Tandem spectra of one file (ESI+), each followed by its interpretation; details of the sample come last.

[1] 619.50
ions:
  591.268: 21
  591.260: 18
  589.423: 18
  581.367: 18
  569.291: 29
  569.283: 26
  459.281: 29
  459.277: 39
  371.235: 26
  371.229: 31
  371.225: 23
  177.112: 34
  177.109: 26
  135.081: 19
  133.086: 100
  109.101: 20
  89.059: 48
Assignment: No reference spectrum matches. Formula: undetermined. Fragments with one fitting formula: 109.101 C8H13+. RT = 16.2 min

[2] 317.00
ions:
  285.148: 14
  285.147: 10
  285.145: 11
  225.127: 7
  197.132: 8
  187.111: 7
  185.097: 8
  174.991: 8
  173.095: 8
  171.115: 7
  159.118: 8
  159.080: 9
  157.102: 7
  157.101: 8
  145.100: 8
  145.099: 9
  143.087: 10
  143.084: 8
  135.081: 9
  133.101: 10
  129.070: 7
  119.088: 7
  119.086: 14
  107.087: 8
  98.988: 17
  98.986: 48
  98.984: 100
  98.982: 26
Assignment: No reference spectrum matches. Formula: undetermined. RT = 11.6 min

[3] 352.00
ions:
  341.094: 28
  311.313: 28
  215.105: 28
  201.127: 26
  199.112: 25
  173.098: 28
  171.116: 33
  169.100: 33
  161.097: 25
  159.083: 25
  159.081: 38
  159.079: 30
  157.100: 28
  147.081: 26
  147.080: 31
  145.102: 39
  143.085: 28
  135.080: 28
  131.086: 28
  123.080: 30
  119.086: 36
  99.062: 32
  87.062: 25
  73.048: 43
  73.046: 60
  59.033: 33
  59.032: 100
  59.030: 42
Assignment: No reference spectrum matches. Formula: undetermined. Fragments with one fitting formula: 147.080 C10H11O+, 135.080 C9H11O+, 119.086 C9H11+. RT = 8.5 min

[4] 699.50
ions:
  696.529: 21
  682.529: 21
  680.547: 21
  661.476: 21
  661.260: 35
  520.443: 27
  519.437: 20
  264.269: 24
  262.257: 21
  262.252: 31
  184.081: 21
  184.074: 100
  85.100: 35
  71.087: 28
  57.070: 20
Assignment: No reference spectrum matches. Formula: undetermined. Fragments with one fitting formula: 57.070 C4H9+. RT = 17.5 min

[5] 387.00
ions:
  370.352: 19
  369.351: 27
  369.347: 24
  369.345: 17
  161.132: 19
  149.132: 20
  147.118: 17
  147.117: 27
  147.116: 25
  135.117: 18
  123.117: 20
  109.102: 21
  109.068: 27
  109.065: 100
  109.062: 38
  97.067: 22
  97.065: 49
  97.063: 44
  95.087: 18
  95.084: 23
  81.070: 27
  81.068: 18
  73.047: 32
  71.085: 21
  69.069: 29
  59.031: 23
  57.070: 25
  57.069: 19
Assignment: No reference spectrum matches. Formula: undetermined. Fragments with one fitting formula: 161.132 C12H17+, 147.117 C11H15+, 135.117 C10H15+, 123.117 C9H15+, 109.065 C7H9O+, 97.065 C6H9O+, 81.070 C6H9+, 57.070 C4H9+. RT = 18.4 min

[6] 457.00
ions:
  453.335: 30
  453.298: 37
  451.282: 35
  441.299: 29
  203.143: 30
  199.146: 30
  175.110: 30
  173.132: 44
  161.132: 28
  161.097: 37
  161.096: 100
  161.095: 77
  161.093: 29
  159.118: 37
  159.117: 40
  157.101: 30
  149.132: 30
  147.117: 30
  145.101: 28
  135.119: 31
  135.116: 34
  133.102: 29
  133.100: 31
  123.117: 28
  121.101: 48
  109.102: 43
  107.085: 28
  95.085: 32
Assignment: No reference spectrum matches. Formula: undetermined. Fragments with one fitting formula: 173.132 C13H17+, 161.132 C12H17+, 147.117 C11H15+, 123.117 C9H15+, 107.085 C8H11+. RT = 15.1 min

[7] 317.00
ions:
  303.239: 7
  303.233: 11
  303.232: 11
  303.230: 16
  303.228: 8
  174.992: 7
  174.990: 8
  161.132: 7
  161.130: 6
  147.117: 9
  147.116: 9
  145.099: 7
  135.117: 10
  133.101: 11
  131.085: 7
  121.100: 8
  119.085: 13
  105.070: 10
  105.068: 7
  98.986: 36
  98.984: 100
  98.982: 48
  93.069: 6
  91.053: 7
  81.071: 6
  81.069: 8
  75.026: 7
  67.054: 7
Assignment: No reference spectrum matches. Formula: undetermined. Fragments with one fitting formula: 67.054 C5H7+. RT = 15.6 min

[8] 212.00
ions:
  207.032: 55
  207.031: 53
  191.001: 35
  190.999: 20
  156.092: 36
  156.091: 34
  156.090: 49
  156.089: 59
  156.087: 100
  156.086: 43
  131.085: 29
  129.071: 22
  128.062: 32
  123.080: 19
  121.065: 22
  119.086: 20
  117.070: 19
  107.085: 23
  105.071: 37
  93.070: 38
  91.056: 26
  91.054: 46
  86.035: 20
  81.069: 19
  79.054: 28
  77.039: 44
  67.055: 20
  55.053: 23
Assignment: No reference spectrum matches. Formula: undetermined. Fragments with one fitting formula: 77.039 C6H5+. RT = 6.3 min

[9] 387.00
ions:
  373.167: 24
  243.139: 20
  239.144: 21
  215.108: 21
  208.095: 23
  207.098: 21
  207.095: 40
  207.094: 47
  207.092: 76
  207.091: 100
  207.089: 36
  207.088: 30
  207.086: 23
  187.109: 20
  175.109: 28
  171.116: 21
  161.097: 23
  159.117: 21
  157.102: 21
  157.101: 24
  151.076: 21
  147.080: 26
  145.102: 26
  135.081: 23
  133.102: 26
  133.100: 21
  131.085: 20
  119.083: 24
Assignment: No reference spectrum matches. Formula: undetermined. Fragments with one fitting formula: 151.076 C9H11O2+. RT = 10.4 min

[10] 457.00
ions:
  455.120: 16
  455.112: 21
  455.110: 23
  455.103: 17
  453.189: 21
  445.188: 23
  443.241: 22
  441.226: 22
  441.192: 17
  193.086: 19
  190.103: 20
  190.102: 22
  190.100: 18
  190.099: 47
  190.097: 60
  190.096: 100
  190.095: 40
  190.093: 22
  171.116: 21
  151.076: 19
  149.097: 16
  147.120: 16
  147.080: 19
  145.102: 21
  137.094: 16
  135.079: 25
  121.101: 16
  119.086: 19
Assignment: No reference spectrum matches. Formula: undetermined. Fragments with one fitting formula: 151.076 C9H11O2+, 147.080 C10H11O+, 119.086 C9H11+. RT = 9.9 min

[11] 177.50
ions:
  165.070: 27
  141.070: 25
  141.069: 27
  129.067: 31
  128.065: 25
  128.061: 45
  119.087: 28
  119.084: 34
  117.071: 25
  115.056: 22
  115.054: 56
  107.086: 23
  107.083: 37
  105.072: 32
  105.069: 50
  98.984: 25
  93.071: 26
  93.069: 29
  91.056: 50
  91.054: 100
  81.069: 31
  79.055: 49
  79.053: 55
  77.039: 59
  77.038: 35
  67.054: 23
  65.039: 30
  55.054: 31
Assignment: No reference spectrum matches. Formula: undetermined. RT = 10.2 min

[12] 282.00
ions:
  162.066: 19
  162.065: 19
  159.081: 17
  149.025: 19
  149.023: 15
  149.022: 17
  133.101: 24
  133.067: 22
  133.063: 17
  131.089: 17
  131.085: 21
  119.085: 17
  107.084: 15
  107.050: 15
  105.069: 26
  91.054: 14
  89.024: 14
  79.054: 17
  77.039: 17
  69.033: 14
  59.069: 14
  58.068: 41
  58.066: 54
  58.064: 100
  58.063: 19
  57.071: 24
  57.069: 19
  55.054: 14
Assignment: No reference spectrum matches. Formula: undetermined. Fragments with one fitting formula: 89.024 C3H5O3+, 79.054 C6H7+, 77.039 C6H5+, 55.054 C4H7+. RT = 5.5 min

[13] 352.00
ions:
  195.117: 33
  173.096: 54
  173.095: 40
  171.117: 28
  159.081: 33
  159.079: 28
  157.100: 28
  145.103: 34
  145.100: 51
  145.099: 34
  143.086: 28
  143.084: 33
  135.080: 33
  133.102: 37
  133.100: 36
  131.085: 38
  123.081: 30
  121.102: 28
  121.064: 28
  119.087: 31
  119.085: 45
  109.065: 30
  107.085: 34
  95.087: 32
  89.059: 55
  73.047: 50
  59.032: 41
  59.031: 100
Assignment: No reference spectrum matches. Formula: undetermined. Fragments with one fitting formula: 143.086 C11H11+, 123.081 C8H11O+, 109.065 C7H9O+. RT = 10.5 min

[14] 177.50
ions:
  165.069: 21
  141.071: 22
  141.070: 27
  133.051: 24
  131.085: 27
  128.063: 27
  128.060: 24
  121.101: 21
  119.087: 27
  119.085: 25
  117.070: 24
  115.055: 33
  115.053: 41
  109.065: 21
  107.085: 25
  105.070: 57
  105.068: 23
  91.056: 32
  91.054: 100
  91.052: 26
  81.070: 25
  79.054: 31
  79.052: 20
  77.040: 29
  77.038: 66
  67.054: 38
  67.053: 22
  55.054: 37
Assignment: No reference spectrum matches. Formula: undetermined. RT = 8.9 min

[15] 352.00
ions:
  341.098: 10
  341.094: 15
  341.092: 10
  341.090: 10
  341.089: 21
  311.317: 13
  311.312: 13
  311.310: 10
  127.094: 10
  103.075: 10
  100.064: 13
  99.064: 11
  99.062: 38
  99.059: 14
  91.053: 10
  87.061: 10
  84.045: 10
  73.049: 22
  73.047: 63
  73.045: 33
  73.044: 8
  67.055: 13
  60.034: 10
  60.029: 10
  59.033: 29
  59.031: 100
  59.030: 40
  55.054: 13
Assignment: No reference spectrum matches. Formula: undetermined. Fragments with one fitting formula: 103.075 C5H11O2+, 84.045 C4H6NO+, 67.055 C5H7+, 55.054 C4H7+. RT = 3.7 min

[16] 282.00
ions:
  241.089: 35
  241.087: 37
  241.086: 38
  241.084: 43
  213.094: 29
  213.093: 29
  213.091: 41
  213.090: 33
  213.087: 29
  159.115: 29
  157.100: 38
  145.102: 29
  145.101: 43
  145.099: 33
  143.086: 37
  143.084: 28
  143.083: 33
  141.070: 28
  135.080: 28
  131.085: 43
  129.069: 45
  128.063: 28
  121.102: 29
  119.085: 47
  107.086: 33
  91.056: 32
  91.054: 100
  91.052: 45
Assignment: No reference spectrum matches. Formula: undetermined. RT = 9.0 min

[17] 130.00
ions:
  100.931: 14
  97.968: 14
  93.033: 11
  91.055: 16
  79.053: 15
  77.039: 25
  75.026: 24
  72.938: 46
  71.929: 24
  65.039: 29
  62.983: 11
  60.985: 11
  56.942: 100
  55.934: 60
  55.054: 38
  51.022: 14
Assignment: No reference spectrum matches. Formula: undetermined. RT = 24.1 min

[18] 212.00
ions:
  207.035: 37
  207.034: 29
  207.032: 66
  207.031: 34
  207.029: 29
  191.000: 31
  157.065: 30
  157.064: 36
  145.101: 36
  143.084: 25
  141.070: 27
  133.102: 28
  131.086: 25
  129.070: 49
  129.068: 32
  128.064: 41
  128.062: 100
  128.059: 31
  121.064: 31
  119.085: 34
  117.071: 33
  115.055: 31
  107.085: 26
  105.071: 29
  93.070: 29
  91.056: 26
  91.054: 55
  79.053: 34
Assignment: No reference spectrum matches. Formula: undetermined. RT = 8.4 min

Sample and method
Organism listed for the study: Water
Preparation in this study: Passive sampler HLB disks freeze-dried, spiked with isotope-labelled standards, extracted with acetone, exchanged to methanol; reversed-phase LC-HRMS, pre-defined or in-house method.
Sample: method: in-house method, reversed-phase LC-HRMS; material: river water passive sampler extract
